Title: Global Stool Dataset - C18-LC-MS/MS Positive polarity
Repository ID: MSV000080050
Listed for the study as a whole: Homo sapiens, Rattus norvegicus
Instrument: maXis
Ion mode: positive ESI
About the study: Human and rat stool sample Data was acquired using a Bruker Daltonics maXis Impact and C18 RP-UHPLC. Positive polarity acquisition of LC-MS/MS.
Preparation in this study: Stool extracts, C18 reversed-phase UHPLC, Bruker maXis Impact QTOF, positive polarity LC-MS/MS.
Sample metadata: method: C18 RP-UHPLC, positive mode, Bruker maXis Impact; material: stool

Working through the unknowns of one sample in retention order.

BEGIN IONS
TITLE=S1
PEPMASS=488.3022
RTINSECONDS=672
132.0450 10
134.0596 31 C8H8NO+
160.0390 80 C9H6NO2+
161.0441 8
178.0503 50
196.0586 18 C9H10NO4+
220.0613 11
238.0718 44
239.0721 8
328.2271 72 C21H30NO2+
329.2307 19
346.2387 100
347.2407 29
348.2511 17 C21H34NO3+
368.2594 19
369.2577 6
386.2697 60 C24H36NO3+
387.2708 16
410.2690 11 C26H36NO3+ (C2H6O3 lost)
428.2791 20 C26H38NO4+ (C2H4O2 lost)
429.2846 8
488.3026 43 C28H42NO6+ (precursor)
END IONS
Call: Tentative composition C28H42NO6+.

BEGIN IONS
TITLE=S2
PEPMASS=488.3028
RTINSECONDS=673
132.0467 6
134.0609 19
160.0396 76 C9H6NO2+
161.0439 8
178.0498 50 C9H8NO3+
196.0623 18
220.0612 15
238.0720 42
239.0737 6
328.2286 64
329.2310 19
330.2401 11 C21H32NO2+
346.2381 100 C21H32NO3+
347.2415 22
348.2519 16 C21H34NO3+
368.2583 18 C24H34NO2+
369.2607 6
386.2709 41
387.2733 11
428.2812 12
429.2832 6
488.3029 29 C28H42NO6+ (precursor)
END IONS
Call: Tentative composition C28H42NO6+.

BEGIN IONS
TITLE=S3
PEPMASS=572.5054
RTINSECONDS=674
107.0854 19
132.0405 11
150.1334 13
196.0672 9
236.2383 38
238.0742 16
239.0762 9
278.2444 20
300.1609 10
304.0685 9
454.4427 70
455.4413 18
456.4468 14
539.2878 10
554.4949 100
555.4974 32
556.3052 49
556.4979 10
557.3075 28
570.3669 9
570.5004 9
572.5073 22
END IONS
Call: Neutral losses: H2O to 554.4949. Fragments with one fitting formula: 107.0854 C8H11+. Formula: undetermined. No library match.

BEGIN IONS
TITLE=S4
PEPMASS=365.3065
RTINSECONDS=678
91.0551 60
93.0695 40 C7H9+
95.0852 88 C7H11+
105.0695 43 C8H9+
107.0840 70 C8H11+
108.0913 25
109.1001 46 C8H13+
117.0705 31
119.0865 52
121.1013 92 C9H13+
123.1173 39 C9H15+
131.0861 40
133.1026 62
135.1171 66 C10H15+
145.1026 48
147.1160 100 C11H15+
149.1322 38 C11H17+
159.1173 27
161.1331 51
175.1510 38
187.1475 38 C14H19+
245.2265 34 C18H29+
END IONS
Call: Ion formula C23H41O3+; adduct and structure open. A better scan would help confirm this.

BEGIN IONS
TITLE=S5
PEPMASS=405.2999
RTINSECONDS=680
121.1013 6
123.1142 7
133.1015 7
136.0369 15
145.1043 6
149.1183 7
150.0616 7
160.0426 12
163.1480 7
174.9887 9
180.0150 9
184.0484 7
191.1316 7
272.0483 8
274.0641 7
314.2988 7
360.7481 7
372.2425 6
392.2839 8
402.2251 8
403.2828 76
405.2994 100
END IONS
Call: Fragments with one fitting formula: 163.1480 C12H19+, 133.1015 C10H13+, 121.1013 C9H13+. Formula: undetermined. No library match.

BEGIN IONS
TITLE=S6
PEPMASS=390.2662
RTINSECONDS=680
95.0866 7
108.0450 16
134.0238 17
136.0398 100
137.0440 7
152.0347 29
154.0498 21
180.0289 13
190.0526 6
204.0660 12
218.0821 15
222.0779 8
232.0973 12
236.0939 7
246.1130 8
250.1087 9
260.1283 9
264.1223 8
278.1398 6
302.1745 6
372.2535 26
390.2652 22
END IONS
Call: Neutral losses: H2O to 372.2535. Fragments with one fitting formula: 154.0498 C7H8NO3+, 108.0450 C6H6NO+. Formula: undetermined. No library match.

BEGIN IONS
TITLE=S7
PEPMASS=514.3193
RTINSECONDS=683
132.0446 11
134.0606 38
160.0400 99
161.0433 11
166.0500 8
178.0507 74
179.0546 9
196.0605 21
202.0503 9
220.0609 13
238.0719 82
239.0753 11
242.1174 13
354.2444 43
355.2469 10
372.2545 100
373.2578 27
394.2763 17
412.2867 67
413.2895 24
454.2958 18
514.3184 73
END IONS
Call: Neutral losses: C2H4O2 to 454.2958. Formula: undetermined. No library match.

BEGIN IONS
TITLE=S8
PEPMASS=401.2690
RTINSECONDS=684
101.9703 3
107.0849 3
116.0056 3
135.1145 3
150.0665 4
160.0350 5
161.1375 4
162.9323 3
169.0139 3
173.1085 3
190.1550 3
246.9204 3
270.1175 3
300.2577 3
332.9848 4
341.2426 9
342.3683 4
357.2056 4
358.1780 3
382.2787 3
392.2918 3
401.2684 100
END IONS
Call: Tentative composition C25H37O4+. A better scan would help confirm this.

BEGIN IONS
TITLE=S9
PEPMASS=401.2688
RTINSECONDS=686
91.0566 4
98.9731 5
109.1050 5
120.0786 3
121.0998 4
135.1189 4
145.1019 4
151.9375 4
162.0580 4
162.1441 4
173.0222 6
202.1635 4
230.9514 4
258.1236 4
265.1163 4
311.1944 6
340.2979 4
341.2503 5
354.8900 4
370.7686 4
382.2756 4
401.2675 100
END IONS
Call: Tentative composition C25H37O4+. A better scan would help confirm this.

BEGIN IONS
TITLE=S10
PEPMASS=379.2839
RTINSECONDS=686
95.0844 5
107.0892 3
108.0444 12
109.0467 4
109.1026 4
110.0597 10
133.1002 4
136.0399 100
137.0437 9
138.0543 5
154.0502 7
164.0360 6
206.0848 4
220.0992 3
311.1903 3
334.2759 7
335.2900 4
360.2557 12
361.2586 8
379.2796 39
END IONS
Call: Tentative composition C23H39O4+. A better scan would help confirm this. Some main peaks are unassigned, so the spectrum may be mixed.

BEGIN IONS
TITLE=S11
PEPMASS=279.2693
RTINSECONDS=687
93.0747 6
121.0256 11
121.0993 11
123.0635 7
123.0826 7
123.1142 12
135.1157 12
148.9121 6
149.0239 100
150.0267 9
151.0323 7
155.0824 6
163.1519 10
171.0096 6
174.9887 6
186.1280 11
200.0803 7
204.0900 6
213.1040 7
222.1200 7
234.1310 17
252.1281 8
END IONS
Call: Formula: undetermined. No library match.

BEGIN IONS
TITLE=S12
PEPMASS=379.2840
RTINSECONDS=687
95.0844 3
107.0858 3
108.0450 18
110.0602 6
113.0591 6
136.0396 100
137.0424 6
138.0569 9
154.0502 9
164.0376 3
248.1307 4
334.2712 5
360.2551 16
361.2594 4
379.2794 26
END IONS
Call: Tentative composition C23H39O4+. A better scan would help confirm this. Some main peaks are unassigned, so the spectrum may be mixed.

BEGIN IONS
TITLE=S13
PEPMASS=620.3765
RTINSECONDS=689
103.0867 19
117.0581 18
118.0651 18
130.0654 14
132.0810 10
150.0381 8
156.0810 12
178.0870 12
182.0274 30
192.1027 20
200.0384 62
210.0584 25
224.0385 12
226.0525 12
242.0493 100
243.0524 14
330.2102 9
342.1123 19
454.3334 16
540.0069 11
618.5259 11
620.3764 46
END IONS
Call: Fragments with one fitting formula: 156.0810 C11H10N+, 132.0810 C9H10N+, 130.0654 C9H8N+, 118.0651 C8H8N+, 103.0867 C4H11N2O+. Formula: undetermined. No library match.

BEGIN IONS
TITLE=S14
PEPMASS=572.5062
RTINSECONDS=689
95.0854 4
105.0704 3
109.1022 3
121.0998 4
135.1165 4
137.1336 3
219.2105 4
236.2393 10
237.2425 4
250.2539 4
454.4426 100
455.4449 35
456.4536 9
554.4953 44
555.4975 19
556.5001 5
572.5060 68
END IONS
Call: Neutral losses: H2O to 554.4953. Ranked ion formulas (unconfirmed): C34H70NO3S+ 0.25. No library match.

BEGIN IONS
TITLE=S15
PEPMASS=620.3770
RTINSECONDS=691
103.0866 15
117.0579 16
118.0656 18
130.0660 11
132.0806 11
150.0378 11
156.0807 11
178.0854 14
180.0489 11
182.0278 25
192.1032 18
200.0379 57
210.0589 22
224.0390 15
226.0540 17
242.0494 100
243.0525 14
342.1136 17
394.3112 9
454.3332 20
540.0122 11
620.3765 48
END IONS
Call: Fragments with one fitting formula: 156.0807 C11H10N+, 132.0806 C9H10N+, 118.0656 C8H8N+, 103.0866 C4H11N2O+. Formula: undetermined. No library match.

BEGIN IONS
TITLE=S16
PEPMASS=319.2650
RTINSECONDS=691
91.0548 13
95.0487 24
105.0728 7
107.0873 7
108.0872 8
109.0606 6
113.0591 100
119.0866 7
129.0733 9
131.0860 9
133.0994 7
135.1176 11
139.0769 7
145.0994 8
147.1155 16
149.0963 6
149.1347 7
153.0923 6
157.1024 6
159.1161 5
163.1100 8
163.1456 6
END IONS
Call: Fragments with one fitting formula: 149.0963 C10H13O+, 91.0548 C7H7+. Formula: undetermined. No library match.

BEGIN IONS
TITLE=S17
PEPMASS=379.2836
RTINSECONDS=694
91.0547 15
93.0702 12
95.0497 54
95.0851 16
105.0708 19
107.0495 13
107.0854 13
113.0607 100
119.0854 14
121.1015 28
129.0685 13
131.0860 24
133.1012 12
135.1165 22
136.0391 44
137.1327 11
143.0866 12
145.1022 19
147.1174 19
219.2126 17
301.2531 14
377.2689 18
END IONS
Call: Tentative composition C23H39O4+.

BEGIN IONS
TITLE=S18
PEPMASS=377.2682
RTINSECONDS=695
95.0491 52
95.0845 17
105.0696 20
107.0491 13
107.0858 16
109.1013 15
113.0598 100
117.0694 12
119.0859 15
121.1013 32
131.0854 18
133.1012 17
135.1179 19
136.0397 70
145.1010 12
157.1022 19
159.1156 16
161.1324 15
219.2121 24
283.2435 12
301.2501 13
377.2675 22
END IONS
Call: Fragments with one fitting formula: 161.1324 C12H17+, 159.1156 C12H15+, 145.1010 C11H13+, 133.1012 C10H13+, 131.0854 C10H11+, 121.1013 C9H13+, 119.0859 C9H11+, 117.0694 C9H9+, 113.0598 C6H9O2+, 109.1013 C8H13+, 107.0858 C8H11+, 107.0491 C7H7O+, 105.0696 C8H9+, 95.0845 C7H11+, 95.0491 C6H7O+. Formula: undetermined. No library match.

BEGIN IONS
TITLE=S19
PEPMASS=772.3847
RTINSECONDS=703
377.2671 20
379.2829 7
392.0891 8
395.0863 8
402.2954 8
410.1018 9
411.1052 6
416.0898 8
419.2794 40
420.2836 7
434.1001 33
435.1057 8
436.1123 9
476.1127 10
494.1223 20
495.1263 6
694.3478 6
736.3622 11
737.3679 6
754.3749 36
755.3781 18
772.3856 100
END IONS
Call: Neutral losses: H2O to 754.3749, 2 H2O to 736.3622. Formula: undetermined. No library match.

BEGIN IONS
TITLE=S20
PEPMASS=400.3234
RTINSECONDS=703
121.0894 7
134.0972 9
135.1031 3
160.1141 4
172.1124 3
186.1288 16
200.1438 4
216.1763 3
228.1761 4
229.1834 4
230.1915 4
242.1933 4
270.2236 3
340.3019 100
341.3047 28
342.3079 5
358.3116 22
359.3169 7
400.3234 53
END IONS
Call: Neutral losses: C2H2O to 358.3116, C2H4O2 to 340.3019. Ranked ion formulas (unconfirmed): C23H46NO2S+ 0.37. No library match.

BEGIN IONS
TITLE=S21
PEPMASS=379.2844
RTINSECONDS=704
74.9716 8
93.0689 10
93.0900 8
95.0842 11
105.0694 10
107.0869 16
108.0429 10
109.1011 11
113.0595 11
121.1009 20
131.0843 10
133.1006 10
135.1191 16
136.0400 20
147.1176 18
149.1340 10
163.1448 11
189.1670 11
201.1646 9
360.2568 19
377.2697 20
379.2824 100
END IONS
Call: Tentative composition C23H39O4+.

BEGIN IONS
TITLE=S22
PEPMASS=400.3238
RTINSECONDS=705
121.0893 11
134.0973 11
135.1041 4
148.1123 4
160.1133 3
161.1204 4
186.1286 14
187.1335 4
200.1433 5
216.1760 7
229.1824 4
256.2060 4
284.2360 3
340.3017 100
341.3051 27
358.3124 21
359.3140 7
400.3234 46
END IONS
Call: Neutral losses: C2H2O to 358.3124, C2H4O2 to 340.3017. Ranked ion formulas (unconfirmed): C23H46NO2S+ 0.15. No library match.
